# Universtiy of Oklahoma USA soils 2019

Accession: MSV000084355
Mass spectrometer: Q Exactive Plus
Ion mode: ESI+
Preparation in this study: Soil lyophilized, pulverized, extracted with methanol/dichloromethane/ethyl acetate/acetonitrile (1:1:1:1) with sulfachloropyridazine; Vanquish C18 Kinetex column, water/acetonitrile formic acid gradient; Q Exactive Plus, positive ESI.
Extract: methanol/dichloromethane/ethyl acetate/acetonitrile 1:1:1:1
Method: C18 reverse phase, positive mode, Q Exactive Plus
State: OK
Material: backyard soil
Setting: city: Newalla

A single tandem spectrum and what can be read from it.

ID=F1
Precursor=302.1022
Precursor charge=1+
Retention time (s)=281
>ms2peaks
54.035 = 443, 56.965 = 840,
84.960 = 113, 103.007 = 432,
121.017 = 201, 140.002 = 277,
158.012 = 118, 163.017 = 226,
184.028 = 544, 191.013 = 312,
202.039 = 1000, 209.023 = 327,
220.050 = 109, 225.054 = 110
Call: Probably not a sample metabolite as such: calcium adduct ion, CaC10H20N3O5+. Estimated probability 0.54.
